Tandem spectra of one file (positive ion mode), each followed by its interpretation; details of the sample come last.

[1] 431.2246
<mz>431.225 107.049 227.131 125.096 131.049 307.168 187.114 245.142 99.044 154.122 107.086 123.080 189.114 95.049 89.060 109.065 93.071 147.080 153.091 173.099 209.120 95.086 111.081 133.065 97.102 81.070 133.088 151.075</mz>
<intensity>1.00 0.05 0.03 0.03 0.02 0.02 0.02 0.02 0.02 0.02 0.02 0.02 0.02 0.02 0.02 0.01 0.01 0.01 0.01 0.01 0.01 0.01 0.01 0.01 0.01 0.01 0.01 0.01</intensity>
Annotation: Fragments with one fitting formula: 111.081 C7H11O+, 109.065 C7H9O+, 107.086 C8H11+, 107.049 C7H7O+, 99.044 C5H7O2+, 97.102 C7H13+, 95.086 C7H11+, 95.049 C6H7O+, 89.060 C4H9O2+, 81.070 C6H9+. Possible markers: 89.060 (polyethylene glycol unit). Retention 197 s.

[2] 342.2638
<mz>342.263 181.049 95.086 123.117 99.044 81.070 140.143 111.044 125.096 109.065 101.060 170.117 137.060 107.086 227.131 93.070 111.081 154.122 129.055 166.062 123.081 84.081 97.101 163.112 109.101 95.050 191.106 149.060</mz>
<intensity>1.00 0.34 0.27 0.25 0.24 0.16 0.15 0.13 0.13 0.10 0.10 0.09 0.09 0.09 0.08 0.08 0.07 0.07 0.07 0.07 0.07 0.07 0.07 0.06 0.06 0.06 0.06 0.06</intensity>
<annotation>"C19H36NO4+ (precursor)" "" "C7H11+" "C9H15+" "C5H7O2+" "C6H9+" "C9H18N+" "C6H7O2+" "" "C7H9O+" "C5H9O2+" "C9H16NO2+ (loss of C10H20O2)" "C8H9O2+" "C8H11+" "" "C7H9+" "C7H11O+" "C9H16NO+ (loss of C10H20O3)" "C6H9O3+" "C9H10O3+•" "" "C5H10N+" "C7H13+" "C11H15O+ (loss of C8H21NO3)" "C8H13+" "C6H7O+" "" "C9H9O2+ (loss of C10H27NO2)"</annotation>
Annotation: Tentative composition C19H36NO4+. Retention 200 s.

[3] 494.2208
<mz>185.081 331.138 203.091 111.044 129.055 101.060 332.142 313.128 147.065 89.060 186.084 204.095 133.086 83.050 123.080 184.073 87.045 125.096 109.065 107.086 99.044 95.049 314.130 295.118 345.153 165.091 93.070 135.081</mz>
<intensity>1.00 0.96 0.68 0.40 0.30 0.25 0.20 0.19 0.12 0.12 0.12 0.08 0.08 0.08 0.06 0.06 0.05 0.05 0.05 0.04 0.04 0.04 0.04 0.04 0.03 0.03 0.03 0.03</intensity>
<annotation>"C9H13O4+" "C15H23O8+ (loss of C6H13NO4)" "C9H15O5+" "C6H7O2+" "C6H9O3+" "C5H9O2+" "" "C15H21O7+ (loss of C6H15NO5)" "C6H11O4+" "C4H9O2+" "" "" "" "C5H7O+" "" "" "C4H7O2+" "" "C7H9O+" "C8H11+" "C5H7O2+" "" "" "" "" "" "" ""</annotation>
Annotation: [M+NH4]+ of C21H32O12; best candidate, uncertain: O=C(O)CCCCC(=O)OCC(COC(=O)CCCCC(=O)O)OC(=O)CCCCC(=O)O. Retention 199 s.
Candidates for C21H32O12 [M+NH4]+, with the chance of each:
- O=C(O)CCCCC(=O)OCC(COC(=O)CCCCC(=O)O)OC(=O)CCCCC(=O)O 0.68
- other 0.32

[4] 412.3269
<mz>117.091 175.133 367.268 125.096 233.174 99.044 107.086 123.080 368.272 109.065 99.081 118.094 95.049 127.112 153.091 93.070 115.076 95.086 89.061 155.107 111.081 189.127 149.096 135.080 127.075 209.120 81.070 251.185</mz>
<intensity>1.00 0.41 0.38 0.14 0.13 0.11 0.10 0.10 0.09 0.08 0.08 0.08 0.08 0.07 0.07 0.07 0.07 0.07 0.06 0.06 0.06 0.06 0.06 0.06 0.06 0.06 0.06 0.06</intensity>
<annotation>"C6H13O2+" "C9H19O3+" "C18H39O7+ (loss of C2H7N)" "" "" "C5H7O2+" "C8H11+" "" "" "C7H9O+" "C6H11O+" "" "C6H7O+" "C8H15O+" "C9H13O2+" "C7H9+" "C6H11O2+" "C7H11+" "" "C9H15O2+" "C7H11O+" "C13H17O+" "C10H13O+" "C9H11O+" "C7H11O2+" "" "C6H9+" ""</annotation>
Annotation: Tentative composition C20H46NO7+. Retention 194 s.
Candidates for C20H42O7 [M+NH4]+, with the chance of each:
- CCOCC(C)OCC(C)OCC(C)OCC(C)OCC(C)OCC(C)O 0.21
- CCOC(C)COC(C)COC(C)COC(C)COC(C)COC(C)CO 0.09
- other 0.70

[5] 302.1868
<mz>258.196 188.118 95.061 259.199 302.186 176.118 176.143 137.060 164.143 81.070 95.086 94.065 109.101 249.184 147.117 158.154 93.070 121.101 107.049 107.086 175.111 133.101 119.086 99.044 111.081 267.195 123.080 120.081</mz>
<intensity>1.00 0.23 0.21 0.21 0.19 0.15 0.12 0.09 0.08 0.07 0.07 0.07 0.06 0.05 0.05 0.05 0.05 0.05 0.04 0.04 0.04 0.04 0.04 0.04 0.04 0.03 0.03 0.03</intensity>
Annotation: Formula candidates: C17H24N3O2+, score 0.60. The first would be C17H23N3O2 as [M+H]+. Assuming C17H24N3O2+: peaks explained: 258.196 C16H24N3+, 188.118 C11H14N3+, 176.143 C12H18N+, 176.118 C10H14N3+, 164.143 C11H18N+, 158.154 C9H20NO+, 147.117 C11H15+, 137.060 C8H9O2+, 121.101 C9H13+, 109.101 C8H13+, 107.086 C8H11+, 107.049 C7H7O+, 95.086 C7H11+, 95.061 C5H7N2+, 94.065 C6H8N+, 93.070 C7H9+, 81.070 C6H9+. Retention 197 s.

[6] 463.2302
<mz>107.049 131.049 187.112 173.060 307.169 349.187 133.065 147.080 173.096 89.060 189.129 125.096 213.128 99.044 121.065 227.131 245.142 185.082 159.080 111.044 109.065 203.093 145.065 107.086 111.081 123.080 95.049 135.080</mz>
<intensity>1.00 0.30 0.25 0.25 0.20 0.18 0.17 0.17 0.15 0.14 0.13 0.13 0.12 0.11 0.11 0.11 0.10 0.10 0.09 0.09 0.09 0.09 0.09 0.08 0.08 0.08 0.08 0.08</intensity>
<annotation>"C7H7O+" "C9H7O+" "C13H15O+" "C11H9O2+" "" "C16H29O8+ (loss of C9H6)" "C9H9O+" "C10H11O+" "C12H13O+" "C4H9O2+" "" "" "C15H17O+" "C5H7O2+" "C8H9O+" "" "" "" "C11H11O+" "C6H7O2+" "C7H9O+" "" "C10H9O+" "C8H11+" "C7H11O+" "" "C6H7O+" "C9H11O+"</annotation>
Annotation: [M+H]+ of C25H34O8; a weak lead is OCC1OC(OC(CCCCc2ccc(O)cc2)CCc2ccc(O)cc2)C(O)C(O)C1O or something close to it. Retention 197 s.

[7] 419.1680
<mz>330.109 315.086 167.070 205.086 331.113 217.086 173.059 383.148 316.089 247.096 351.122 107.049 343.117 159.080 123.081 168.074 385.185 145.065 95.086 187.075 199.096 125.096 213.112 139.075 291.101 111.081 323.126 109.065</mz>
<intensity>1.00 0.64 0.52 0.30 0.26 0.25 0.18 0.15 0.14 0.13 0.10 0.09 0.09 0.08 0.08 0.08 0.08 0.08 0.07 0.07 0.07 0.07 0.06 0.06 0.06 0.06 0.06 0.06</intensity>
<annotation>"C18H18O6+•" "C17H15O6+ (loss of C5H12O2)" "C9H11O3+" "C12H13O3+" "" "C13H13O3+" "C11H9O2+" "C22H23O6+ (loss of 2 H2O)" "" "C14H15O4+ (loss of C8H12O4)" "C21H19O5+ (loss of CH8O3)" "C7H7O+" "C19H19O6+ (loss of C3H8O2)" "C11H11O+" "" "" "" "C10H9O+" "C7H11+" "C12H11O2+" "C10H15O4+" "" "C11H17O4+" "C8H11O2+" "" "C7H11O+" "" "C7H9O+"</annotation>
Annotation: Likely syringaresinol, COc1cc(C2OCC3C(c4cc(OC)c(O)c(OC)c4)OCC23)cc(OC)c1O or a close isomer (C22H26O8, [M+H]+). Retention 198 s.
Candidates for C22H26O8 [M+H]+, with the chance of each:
- syringaresinol, COc1cc(C2OCC3C(c4cc(OC)c(O)c(OC)c4)OCC23)cc(OC)c1O 0.32
- other 0.68

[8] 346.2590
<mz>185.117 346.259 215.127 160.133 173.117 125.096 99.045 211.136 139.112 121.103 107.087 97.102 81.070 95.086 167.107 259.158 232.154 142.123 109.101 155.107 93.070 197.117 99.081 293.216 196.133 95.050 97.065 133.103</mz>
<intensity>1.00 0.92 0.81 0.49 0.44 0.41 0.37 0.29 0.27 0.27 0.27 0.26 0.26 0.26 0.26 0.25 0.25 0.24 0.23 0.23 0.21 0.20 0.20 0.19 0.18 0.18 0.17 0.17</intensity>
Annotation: Formula candidates: C18H36NO5+, score 0.54. Assuming C18H36NO5+: peaks explained: 232.154 C11H22NO4+, 215.127 C11H19O4+, 185.117 C10H17O3+, 173.117 C9H17O3+, 167.107 C10H15O2+, 160.133 C8H18NO2+, 155.107 C9H15O2+, 142.123 C8H16NO+, 139.112 C9H15O+, 109.101 C8H13+, 99.081 C6H11O+, 97.102 C7H13+, 97.065 C6H9O+, 95.086 C7H11+, 95.050 C6H7O+, 93.070 C7H9+, 81.070 C6H9+. Retention 195 s.

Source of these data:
Source given for the study: environmental samples
Acquired on: Q Exactive
Study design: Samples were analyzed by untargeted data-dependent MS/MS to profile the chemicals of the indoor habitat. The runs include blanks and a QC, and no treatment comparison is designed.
Sample metadata: material: surface swab; extract: 50% ethanol swab; setting: roommates apartment
Study: MS Human Habitat Group 4
Repository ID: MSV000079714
